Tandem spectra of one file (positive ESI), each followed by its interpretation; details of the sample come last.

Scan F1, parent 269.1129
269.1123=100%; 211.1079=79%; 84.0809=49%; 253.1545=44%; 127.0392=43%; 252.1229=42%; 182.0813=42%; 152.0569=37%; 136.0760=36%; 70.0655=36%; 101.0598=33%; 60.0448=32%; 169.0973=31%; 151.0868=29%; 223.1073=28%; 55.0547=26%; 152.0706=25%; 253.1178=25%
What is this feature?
Best ion formula, uncertain: C12H17N2O5+. Observed at 0.4 min.
Assigned peaks: 55.0547 C4H7+; 60.0448 C2H6NO+; 70.0655 C4H8N+; 84.0809 C5H10N+; 101.0598 C5H9O2+; 127.0392 C6H7O3+; 136.0760 C8H10NO+; 151.0868 C8H11N2O+; 152.0706 C8H10NO2+; 169.0973 C8H13N2O2+; 182.0813 C9H12NO3+; 211.1079 C10H15N2O3+; 223.1073 C11H15N2O3+; 269.1123 precursor

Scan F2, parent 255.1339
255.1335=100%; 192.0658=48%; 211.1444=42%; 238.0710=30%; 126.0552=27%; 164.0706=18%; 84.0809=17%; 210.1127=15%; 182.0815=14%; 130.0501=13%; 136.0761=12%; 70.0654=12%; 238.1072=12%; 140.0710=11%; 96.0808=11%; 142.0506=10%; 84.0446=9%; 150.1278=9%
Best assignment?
Best ion formula, uncertain: C12H19N2O4+. Likely class: Carboxylic acids and derivatives. A better scan would help confirm this. Observed at 0.6 min.
Assigned peaks: 70.0654 C4H8N+; 84.0446 C4H6NO+; 84.0809 C5H10N+; 96.0808 C6H10N+; 126.0552 C6H8NO2+; 130.0501 C5H8NO3+; 136.0761 C8H10NO+; 140.0710 C7H10NO2+; 142.0506 C6H8NO3+; 150.1278 C10H16N+; 164.0706 C9H10NO2+; 182.0815 C9H12NO3+; 192.0658 C10H10NO3+; 210.1127 C11H16NO3+; 211.1444 C11H19N2O2+; 238.1072 C12H16NO4+; 255.1335 precursor

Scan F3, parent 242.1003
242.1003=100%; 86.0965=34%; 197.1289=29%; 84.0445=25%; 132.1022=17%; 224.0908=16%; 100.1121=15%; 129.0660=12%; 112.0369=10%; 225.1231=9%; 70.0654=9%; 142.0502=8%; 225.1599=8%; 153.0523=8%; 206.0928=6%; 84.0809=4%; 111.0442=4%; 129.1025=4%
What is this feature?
[M+Na]+ of C9H17NO5; best candidate, uncertain: pantothenic acid, CC(C)(CO)C(O)C(=O)NCCC(=O)O. Observed at 0.6 min.
Chance of each structure for C9H17NO5 [M+Na]+: pantothenic acid, CC(C)(CO)C(O)C(=O)NCCC(=O)O: 58%; not listed: 42%
Assigned peaks: 70.0654 C4H8N+; 84.0445 C4H6NO+; 84.0809 C5H10N+; 86.0965 C5H12N+; 100.1121 C6H14N+; 111.0442 C6H7O2+; 112.0369 C3H7NNaO2+; 132.1022 C6H14NO2+; 142.0502 C6H8NO3+; 153.0523 C6H10NaO3+; 242.1003 precursor

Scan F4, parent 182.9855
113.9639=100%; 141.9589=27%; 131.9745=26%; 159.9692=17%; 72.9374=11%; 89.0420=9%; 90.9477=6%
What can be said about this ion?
Reads as inorganic or metal-containing ion. Observed at 0.7 min.

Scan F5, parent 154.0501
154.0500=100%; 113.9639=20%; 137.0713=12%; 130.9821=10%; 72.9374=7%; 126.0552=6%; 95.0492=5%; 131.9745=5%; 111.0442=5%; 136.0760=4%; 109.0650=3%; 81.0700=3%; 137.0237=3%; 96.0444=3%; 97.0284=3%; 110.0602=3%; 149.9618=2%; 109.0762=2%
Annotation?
Ion C7H8NO3+, likely [M+H]+ of C7H7NO3; structure open. Observed at 0.4 min.

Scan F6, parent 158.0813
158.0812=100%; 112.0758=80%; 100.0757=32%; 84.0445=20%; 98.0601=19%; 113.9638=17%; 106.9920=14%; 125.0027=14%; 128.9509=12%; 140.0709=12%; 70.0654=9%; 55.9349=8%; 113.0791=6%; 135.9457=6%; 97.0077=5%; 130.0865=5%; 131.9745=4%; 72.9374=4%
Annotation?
Ion C7H12NO3+, likely [M+H]+ of C7H11NO3; structure open. Observed at 0.6 min.
Chance of each structure for C7H11NO3 [M+H]+: 1-ethyl-5-oxopyrrolidine-2-carboxylic acid, CCN1C(=O)CCC1C(=O)O: 16%; N-acetylproline, CC(=O)N1CCCC1C(=O)O: 3%; not listed: 81%
Assigned peaks: 70.0654 C4H8N+; 84.0445 C4H6NO+; 98.0601 C5H8NO+; 100.0757 C5H10NO+; 112.0758 C6H10NO+; 130.0865 C6H12NO2+; 140.0709 C7H10NO2+; 158.0812 precursor

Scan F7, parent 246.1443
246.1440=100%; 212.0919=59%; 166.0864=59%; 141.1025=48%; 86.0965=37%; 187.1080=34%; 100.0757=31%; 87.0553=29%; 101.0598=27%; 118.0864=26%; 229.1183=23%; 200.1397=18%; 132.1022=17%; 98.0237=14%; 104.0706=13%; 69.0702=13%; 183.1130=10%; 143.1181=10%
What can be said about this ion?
Ion C10H20N3O4+, likely [M+H]+ of C10H19N3O4; structure open. Likely class: Carboxylic acids and derivatives. Observed at 0.5 min.
Chance of each structure for C10H19N3O4 [M+H]+: Asparaginyl-Isoleucine, CCC(C)C(NC(=O)C(N)CC(N)=O)C(=O)O: 6%; Asn-Leu, CC(C)CC(NC(=O)C(N)CC(N)=O)C(=O)O: 5%; not listed: 89%
Assigned peaks: 69.0702 C5H9+; 86.0965 C5H12N+; 87.0553 C3H7N2O+; 98.0237 C4H4NO2+; 100.0757 C5H10NO+; 101.0598 C5H9O2+; 104.0706 C4H10NO2+; 118.0864 C5H12NO2+; 132.1022 C6H14NO2+; 141.1025 C7H13N2O+; 143.1181 C7H15N2O+; 166.0864 C9H12NO2+; 183.1130 C9H15N2O2+; 187.1080 C8H15N2O3+; 200.1397 C9H18N3O2+; 229.1183 C10H17N2O4+; 246.1440 precursor

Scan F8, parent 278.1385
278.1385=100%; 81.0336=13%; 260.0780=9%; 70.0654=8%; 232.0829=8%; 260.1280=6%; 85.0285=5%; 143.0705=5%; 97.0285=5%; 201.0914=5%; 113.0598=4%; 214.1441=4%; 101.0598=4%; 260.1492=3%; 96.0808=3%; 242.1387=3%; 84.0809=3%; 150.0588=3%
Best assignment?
Ion C15H20NO4+, likely [M+H]+ of C15H19NO4; structure open. A better scan would help confirm this. Observed at 0.5 min.
Assigned peaks: 70.0654 C4H8N+; 81.0336 C5H5O+; 84.0809 C5H10N+; 85.0285 C4H5O2+; 96.0808 C6H10N+; 97.0285 C5H5O2+; 101.0598 C5H9O2+; 113.0598 C6H9O2+; 143.0705 C7H11O3+; 201.0914 C13H13O2+; 260.1280 C15H18NO3+; 278.1385 precursor

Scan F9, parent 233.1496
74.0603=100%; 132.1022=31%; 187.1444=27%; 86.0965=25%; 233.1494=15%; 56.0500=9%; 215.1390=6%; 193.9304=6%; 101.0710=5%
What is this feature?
Ion C10H21N2O4+, likely [M+H]+ of C10H20N2O4; structure open. Likely class: Carboxylic acids and derivatives. Observed at 0.5 min.
Chance of each structure for C10H20N2O4 [M+H]+: Threonylleucine, CC(C)CC(NC(=O)C(N)C(C)O)C(=O)O: 30%; Thr-Ile, CCC(C)C(NC(=O)C(N)C(C)O)C(=O)O: 10%; not listed: 60%
Assigned peaks: 56.0500 C3H6N+; 74.0603 C3H8NO+; 86.0965 C5H12N+; 101.0710 C4H9N2O+; 132.1022 C6H14NO2+; 187.1444 C9H19N2O2+; 215.1390 C10H19N2O3+; 233.1494 precursor

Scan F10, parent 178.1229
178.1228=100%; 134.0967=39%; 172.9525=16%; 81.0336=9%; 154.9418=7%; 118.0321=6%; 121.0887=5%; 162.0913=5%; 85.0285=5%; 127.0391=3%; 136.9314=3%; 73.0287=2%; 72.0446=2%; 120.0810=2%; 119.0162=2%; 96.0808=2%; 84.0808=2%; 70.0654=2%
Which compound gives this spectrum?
Ion C11H16NO+, likely [M+H]+ of C11H15NO; structure open. Observed at 0.5 min.
Assigned peaks: 70.0654 C4H8N+; 72.0446 C3H6NO+; 81.0336 C5H5O+; 84.0808 C5H10N+; 96.0808 C6H10N+; 120.0810 C8H10N+; 121.0887 C8H11N+•; 134.0967 C9H12N+; 162.0913 C10H12NO+; 178.1228 precursor

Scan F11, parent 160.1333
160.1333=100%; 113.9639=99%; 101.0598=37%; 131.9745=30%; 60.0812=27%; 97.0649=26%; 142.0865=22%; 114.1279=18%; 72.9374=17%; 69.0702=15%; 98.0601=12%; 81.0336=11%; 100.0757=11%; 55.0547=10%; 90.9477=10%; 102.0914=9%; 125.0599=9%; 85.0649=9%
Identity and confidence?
Composition C8H18NO2+; not identified further. Observed at 0.4 min.
Assigned peaks: 55.0547 C4H7+; 60.0812 C3H10N+; 69.0702 C5H9+; 81.0336 C5H5O+; 85.0649 C5H9O+; 97.0649 C6H9O+; 98.0601 C5H8NO+; 100.0757 C5H10NO+; 101.0598 C5H9O2+; 102.0914 C5H12NO+; 114.1279 C7H16N+; 160.1333 precursor

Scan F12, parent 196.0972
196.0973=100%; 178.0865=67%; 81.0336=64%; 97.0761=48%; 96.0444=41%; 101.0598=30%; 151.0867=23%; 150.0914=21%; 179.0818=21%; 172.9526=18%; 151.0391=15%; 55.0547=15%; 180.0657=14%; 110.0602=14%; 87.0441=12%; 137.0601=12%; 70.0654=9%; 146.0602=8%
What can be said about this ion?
Ion C10H14NO3+, likely [M+H]+ of C10H13NO3; structure open. Observed at 0.5 min.
Assigned peaks: 55.0547 C4H7+; 70.0654 C4H8N+; 81.0336 C5H5O+; 87.0441 C4H7O2+; 96.0444 C5H6NO+; 101.0598 C5H9O2+; 110.0602 C6H8NO+; 137.0601 C8H9O2+; 146.0602 C9H8NO+; 150.0914 C9H12NO+; 151.0391 C8H7O3+; 178.0865 C10H12NO2+; 180.0657 C9H10NO3+; 196.0973 precursor

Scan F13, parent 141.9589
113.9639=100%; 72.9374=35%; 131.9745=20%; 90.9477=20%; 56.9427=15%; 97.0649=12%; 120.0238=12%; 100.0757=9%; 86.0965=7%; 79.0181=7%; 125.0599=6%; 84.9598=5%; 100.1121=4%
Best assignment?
Reads as inorganic or metal-containing ion. Observed at 0.6 min.

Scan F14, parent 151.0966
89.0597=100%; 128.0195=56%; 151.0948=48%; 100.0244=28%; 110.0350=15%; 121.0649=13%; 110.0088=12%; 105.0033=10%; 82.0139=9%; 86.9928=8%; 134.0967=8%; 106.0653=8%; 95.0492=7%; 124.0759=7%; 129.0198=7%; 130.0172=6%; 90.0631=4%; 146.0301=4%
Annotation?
[M+H]+ of C6H14O4, probably Triethylene glycol, OCCOCCOCCO. Observed at 0.4 min.

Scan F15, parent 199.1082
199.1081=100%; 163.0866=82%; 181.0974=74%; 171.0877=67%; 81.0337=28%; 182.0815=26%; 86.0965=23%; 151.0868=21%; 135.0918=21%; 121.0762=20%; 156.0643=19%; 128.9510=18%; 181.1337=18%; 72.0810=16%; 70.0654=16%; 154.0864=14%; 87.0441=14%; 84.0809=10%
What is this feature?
Ion C9H15N2O3+, likely [M+H]+ of C9H14N2O3; structure open. Observed at 0.5 min.
Chance of each structure for C9H14N2O3 [M+H]+: 2-Methyl-3-(2',3',4'-trihydroxybutyl)pyrazine, Cc1nccnc1CC(O)C(O)CO: 8%; 4-(6-methylpyrazin-2-yl)butane-1,2,3-triol, Cc1cncc(CC(O)C(O)CO)n1: 4%; not listed: 88%
Assigned peaks: 70.0654 C4H8N+; 72.0810 C4H10N+; 81.0337 C5H5O+; 84.0809 C5H10N+; 86.0965 C5H12N+; 87.0441 C4H7O2+; 121.0762 C7H9N2+; 135.0918 C8H11N2+; 151.0868 C8H11N2O+; 154.0864 C8H12NO2+; 163.0866 C9H11N2O+; 181.0974 C9H13N2O2+; 182.0815 C9H12NO3+; 199.1081 precursor

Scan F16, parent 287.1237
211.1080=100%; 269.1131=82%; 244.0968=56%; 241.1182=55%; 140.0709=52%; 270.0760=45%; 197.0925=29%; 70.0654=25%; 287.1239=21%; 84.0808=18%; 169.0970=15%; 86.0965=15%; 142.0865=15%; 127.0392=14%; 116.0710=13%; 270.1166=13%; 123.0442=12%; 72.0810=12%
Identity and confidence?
Ion C12H19N2O6+, likely [M+H]+ of C12H18N2O6; structure open. Observed at 0.4 min.
Assigned peaks: 70.0654 C4H8N+; 72.0810 C4H10N+; 84.0808 C5H10N+; 86.0965 C5H12N+; 116.0710 C5H10NO2+; 123.0442 C7H7O2+; 127.0392 C6H7O3+; 140.0709 C7H10NO2+; 142.0865 C7H12NO2+; 169.0970 C8H13N2O2+; 197.0925 C9H13N2O3+; 211.1080 C10H15N2O3+; 241.1182 C11H17N2O4+; 269.1131 C12H17N2O5+; 287.1239 precursor

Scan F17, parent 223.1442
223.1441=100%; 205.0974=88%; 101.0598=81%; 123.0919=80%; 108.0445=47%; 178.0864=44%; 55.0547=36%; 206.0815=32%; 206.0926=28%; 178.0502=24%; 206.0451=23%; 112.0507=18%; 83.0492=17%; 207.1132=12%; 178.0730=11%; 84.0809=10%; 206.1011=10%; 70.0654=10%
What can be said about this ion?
Best ion formula, uncertain: C12H19N2O2+. Observed at 0.5 min.
Assigned peaks: 55.0547 C4H7+; 70.0654 C4H8N+; 83.0492 C5H7O+; 84.0809 C5H10N+; 101.0598 C5H9O2+; 108.0445 C6H6NO+; 123.0919 C7H11N2+; 178.0864 C10H12NO2+; 207.1132 C11H15N2O2+; 223.1441 precursor

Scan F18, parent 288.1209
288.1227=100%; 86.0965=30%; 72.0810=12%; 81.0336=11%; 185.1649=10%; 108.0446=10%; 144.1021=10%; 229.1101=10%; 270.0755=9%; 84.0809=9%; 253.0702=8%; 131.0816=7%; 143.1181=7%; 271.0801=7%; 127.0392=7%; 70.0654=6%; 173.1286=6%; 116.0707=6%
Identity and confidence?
Low-mass fragments fit 173.1286 C8H17N2O2+, 144.1021 C7H14NO2+, 143.1181 C7H15N2O+, 131.0816 C5H11N2O2+, 127.0392 C6H7O3+, 116.0707 C5H10NO2+, 108.0446 C6H6NO+, 86.0965 C5H12N+, 84.0809 C5H10N+, 81.0336 C5H5O+, 72.0810 C4H10N+, 70.0654 C4H8N+. Commonly read as 86.0965 (leucine or isoleucine immonium), 84.0809 (lysine or pipecolate immonium), 70.0654 (proline immonium), though other structures fit. Tentative formulas, best first: C9H23NO7P+ (57% of fragment height). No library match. Observed at 0.6 min.

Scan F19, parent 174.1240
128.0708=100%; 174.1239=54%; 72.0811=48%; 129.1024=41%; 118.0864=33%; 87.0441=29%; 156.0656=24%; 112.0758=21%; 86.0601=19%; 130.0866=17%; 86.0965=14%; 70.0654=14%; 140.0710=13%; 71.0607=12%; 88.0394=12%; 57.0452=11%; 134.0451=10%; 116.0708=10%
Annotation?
Ion C7H16N3O2+, likely [M+H]+ of C7H15N3O2; structure open. Observed at 0.4 min.
Chance of each structure for C7H15N3O2 [M+H]+: NIO, CC(=N)NCCCC(N)C(=O)O: 14%; CN=C(N)NC(C(=O)O)C(C)C (in silico): 8%; not listed: 78%
Assigned peaks: 57.0452 C2H5N2+; 70.0654 C4H8N+; 71.0607 C3H7N2+; 72.0811 C4H10N+; 86.0601 C4H8NO+; 86.0965 C5H12N+; 87.0441 C4H7O2+; 88.0394 C3H6NO2+; 112.0758 C6H10NO+; 116.0708 C5H10NO2+; 118.0864 C5H12NO2+; 128.0708 C6H10NO2+; 129.1024 C6H13N2O+; 130.0866 C6H12NO2+; 174.1239 precursor

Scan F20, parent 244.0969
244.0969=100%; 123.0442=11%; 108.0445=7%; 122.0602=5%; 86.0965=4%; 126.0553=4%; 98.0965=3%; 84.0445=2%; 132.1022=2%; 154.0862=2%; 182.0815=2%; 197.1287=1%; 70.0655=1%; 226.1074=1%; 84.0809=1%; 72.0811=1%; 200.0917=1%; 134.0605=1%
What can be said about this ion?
Ion C14H14NO3+, likely [M+H]+ of C14H13NO3; structure open. Observed at 0.7 min.
Assigned peaks: 70.0655 C4H8N+; 84.0445 C4H6NO+; 108.0445 C6H6NO+; 122.0602 C7H8NO+; 123.0442 C7H7O2+; 126.0553 C6H8NO2+; 134.0605 C8H8NO+; 244.0969 precursor

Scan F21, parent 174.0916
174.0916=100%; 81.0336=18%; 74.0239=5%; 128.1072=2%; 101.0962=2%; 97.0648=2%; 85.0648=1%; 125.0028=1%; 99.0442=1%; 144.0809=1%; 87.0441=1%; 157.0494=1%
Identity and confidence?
Best ion formula, uncertain: C11H12NO+. A better scan would help confirm this. Observed at 0.6 min.
Assigned peaks: 81.0336 C5H5O+; 85.0648 C5H9O+; 97.0648 C6H9O+; 144.0809 C10H10N+; 174.0916 precursor

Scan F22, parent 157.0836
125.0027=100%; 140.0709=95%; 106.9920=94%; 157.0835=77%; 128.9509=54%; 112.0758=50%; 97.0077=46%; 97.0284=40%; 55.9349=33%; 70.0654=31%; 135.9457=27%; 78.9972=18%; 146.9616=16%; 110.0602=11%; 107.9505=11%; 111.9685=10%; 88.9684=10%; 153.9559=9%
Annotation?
Low-mass fragments fit 112.0758 C6H10NO+, 110.0602 C6H8NO+, 97.0284 C5H5O2+. No confident formula. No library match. Observed at 0.6 min.

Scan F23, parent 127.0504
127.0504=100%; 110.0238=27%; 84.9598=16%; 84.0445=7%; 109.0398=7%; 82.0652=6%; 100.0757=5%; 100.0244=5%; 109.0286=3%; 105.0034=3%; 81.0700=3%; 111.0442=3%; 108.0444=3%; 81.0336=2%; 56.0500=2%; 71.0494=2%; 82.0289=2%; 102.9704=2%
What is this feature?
[M+H]+ of C5H6N2O2, probably Thymine, Cc1cnc(O)nc1O. Observed at 0.5 min.

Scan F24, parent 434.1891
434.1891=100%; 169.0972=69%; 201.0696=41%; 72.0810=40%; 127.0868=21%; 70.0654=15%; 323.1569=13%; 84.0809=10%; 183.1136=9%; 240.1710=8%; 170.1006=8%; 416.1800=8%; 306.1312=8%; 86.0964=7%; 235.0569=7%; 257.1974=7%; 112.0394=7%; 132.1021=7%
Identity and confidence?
Ion C17H32N5O4S2+, likely [M+H]+ of C17H31N5O4S2; structure open. Likely class: Carboxylic acids and derivatives. Observed at 0.4 min.
Assigned peaks: 70.0654 C4H8N+; 72.0810 C4H10N+; 84.0809 C5H10N+; 86.0964 C5H12N+; 112.0394 C5H6NO2+; 127.0868 C6H11N2O+; 132.1021 C6H14NO2+; 169.0972 C8H13N2O2+; 183.1136 C9H15N2O2+; 240.1710 C12H22N3O2+; 257.1974 C12H25N4O2+; 306.1312 C12H24N3O2S2+; 323.1569 C12H27N4O2S2+; 416.1800 C17H30N5O3S2+; 434.1891 precursor

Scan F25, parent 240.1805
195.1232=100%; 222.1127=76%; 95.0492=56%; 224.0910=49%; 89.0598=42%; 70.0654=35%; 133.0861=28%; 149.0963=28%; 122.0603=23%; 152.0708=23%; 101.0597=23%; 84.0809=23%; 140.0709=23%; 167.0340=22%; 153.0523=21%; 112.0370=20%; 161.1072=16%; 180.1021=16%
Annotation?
Composition C10H26NO5+; not identified further. A better scan would help confirm this. Observed at 0.6 min.
